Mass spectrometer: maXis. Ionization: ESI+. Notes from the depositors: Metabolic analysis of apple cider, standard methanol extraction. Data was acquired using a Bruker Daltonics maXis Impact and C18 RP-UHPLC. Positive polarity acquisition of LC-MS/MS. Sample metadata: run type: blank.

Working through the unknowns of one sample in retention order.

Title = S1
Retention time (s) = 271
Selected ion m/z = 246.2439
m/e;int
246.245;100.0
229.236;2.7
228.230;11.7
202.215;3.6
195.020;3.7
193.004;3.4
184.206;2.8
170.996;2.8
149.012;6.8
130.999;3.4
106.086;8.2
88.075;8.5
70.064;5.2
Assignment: Composition C14H32NO2+; not identified further. A better scan would help confirm this. Confidence 0.96.
Possible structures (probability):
  0.30 Myristic acid, CCCCCCCCCCCCCC(=O)O as [M+NH4]+
  0.26 2-[decyl(2-hydroxyethyl)amino]ethanol, CCCCCCCCCCN(CCO)CCO as [M+H]+
  0.44 not listed
Peaks:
  70.064 = C4H8N+
  88.075 = C4H10NO+
  106.086 = C4H12NO2+
  184.206 = C12H26N+ (C2H6O2 lost)
  228.230 = C14H30NO+ (H2O lost)
  246.245 = C14H32NO2+ (precursor)

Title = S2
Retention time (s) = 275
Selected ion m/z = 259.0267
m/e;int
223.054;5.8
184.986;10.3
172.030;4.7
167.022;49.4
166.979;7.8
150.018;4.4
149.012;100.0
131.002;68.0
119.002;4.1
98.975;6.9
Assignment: Likely metal adduct ion. Confidence 0.82.

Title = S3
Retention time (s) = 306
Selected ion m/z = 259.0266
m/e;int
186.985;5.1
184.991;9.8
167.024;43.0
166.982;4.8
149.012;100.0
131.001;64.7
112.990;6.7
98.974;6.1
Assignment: Likely metal adduct ion. Confidence 0.82.

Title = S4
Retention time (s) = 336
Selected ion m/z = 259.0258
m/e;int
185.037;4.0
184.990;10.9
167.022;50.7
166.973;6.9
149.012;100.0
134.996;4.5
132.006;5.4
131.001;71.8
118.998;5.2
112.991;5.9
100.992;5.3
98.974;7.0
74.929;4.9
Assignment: Likely metal adduct ion. Confidence 0.82.

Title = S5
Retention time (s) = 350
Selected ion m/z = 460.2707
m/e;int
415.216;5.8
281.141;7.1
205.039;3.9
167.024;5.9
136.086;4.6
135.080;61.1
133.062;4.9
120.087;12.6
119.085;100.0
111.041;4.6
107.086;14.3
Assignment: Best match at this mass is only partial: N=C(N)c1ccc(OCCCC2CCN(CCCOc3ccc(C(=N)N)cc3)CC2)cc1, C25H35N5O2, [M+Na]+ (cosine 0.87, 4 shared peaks). Low-mass fragments fit 119.085 C9H11+, 107.086 C8H11+.

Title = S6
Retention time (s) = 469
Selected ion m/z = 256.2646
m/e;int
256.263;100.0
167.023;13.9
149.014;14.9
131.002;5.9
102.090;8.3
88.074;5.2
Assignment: Composition C16H34NO+; not identified further. A better scan would help confirm this.

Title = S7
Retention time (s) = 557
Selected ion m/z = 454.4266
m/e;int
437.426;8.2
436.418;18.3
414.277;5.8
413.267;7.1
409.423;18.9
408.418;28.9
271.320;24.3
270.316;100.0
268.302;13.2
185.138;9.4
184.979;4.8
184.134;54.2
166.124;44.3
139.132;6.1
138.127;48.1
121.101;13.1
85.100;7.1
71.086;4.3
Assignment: Tentatively 10-(octadecylamino)-10-oxodecanoic acid, CCCCCCCCCCCCCCCCCCNC(=O)CCCCCCCCC(=O)O or a related isomer (C28H55NO3, [M+H]+). Class: Fatty Acyls. Confidence 0.68.
Possible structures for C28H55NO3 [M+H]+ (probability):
  0.68 10-(octadecylamino)-10-oxodecanoic acid, CCCCCCCCCCCCCCCCCCNC(=O)CCCCCCCCC(=O)O
  0.32 not listed
Peaks:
  71.086 = C5H11+
  121.101 = C9H13+
  138.127 = C9H16N+
  166.124 = C10H16NO+
  184.134 = C10H18NO2+
  270.316 = C18H40N+
  408.418 = C27H54NO+ (CH2O2 lost)
  436.418 = C28H54NO2+ (H2O lost)

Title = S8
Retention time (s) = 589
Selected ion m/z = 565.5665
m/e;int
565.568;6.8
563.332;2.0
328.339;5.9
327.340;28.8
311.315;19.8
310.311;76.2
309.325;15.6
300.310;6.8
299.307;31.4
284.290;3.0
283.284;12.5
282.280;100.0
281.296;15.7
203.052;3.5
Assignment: [M+H]+ of C36H72N2O2; probably N-[2-(hexadecanoylamino)ethyl]octadecanamide, CCCCCCCCCCCCCCCCCC(=O)NCCNC(=O)CCCCCCCCCCCCCCC or a near isomer. Class: Fatty Acyls. Confidence 0.73.
Possible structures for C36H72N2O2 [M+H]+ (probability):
  0.73 N-[2-(hexadecanoylamino)ethyl]octadecanamide, CCCCCCCCCCCCCCCCCC(=O)NCCNC(=O)CCCCCCCCCCCCCCC
  0.27 not listed
Peaks:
  281.296 = C18H37N2+
  282.280 = C18H36NO+
  299.307 = C18H39N2O+
  309.325 = C20H41N2+
  310.311 = C20H40NO+
  565.568 = C36H73N2O2+ (precursor)
